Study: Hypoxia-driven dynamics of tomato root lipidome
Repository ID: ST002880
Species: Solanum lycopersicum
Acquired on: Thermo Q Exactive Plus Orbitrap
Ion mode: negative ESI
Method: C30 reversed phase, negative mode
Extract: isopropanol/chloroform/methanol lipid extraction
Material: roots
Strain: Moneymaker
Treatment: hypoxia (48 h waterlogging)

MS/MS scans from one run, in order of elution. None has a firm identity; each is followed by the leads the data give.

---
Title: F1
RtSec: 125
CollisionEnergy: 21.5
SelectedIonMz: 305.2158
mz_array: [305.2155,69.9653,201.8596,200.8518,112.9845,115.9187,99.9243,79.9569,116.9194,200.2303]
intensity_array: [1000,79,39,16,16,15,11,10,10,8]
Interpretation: Composition C16H33O3S-; not identified further. This scan alone may not settle the call.

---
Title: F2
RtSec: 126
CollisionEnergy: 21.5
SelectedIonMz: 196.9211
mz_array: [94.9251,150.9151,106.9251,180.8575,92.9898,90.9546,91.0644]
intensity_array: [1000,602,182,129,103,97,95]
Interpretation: Likely inorganic or metal-containing ion. This scan alone may not settle the call.

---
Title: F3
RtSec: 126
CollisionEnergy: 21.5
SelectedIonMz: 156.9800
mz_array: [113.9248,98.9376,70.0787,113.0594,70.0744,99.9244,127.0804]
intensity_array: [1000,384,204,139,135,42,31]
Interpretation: Likely inorganic or metal-containing ion.

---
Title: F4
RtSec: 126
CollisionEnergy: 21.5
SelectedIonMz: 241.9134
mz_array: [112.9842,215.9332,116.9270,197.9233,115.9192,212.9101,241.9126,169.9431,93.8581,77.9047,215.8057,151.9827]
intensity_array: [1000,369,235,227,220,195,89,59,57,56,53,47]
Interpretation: Likely inorganic or metal-containing ion.

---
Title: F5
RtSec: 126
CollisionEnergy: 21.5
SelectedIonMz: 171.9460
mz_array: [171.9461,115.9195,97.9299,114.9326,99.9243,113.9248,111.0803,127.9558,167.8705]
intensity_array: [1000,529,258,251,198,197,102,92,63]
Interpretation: Likely inorganic or metal-containing ion.

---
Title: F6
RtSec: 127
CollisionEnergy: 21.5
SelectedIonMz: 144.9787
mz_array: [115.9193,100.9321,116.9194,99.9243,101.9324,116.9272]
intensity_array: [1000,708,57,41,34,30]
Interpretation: Likely inorganic or metal-containing ion. The spectrum may be mixed.

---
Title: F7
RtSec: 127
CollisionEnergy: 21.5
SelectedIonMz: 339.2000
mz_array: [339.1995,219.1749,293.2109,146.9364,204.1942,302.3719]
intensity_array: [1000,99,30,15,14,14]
ion: ["C19H31O3S- (precursor)","C15H23O- (loss of C4H8O2S)",null,null,null,null]
Interpretation: Composition C19H31O3S-; not identified further. This scan alone may not settle the call.

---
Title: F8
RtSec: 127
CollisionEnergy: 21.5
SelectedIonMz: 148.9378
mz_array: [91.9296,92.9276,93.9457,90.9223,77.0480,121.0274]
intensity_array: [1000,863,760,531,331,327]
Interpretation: Likely inorganic or metal-containing ion. The spectrum may be mixed.
